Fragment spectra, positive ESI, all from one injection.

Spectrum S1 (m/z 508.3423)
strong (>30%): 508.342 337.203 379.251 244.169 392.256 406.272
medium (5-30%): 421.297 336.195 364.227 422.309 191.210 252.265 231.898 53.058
Ion C32H46NO4+, likely [M+H]+ of C32H45NO4; structure open. Confidence 0.73. tR 547 s.
Fragment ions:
  336.195 C22H26NO2+ (C10H20O2 lost)
  337.203 C22H27NO2+•
  364.227 C24H30NO2+ (C8H16O2 lost)
  379.251 C25H33NO2+•
  421.297 C28H39NO2+•
  508.342 C32H46NO4+ (precursor)

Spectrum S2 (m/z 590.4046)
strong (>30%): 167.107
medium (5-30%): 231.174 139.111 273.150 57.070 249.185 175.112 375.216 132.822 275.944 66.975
Formula candidates: C34H56NO7+, score 0.73. If C34H56NO7+: fragments: 375.216 C22H31O5+, 249.185 C16H25O2+, 231.174 C16H23O+, 175.112 C12H15O+, 167.107 C10H15O2+, 139.111 C9H15O+, 57.070 C4H9+. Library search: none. tR 536 s.

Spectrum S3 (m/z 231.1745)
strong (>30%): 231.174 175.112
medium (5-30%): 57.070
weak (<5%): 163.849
Ion C16H23O+, likely [M+H]+ of C16H22O; structure open. Confidence 0.83. tR 545 s.
Fragment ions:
  57.070 C4H9+ (C12H14O lost)
  175.112 C12H15O+ (C4H8 lost)
  231.174 C16H23O+ (precursor)

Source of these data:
Source given for the study: environmental samples
Mass spectrometer: Q Exactive
Method: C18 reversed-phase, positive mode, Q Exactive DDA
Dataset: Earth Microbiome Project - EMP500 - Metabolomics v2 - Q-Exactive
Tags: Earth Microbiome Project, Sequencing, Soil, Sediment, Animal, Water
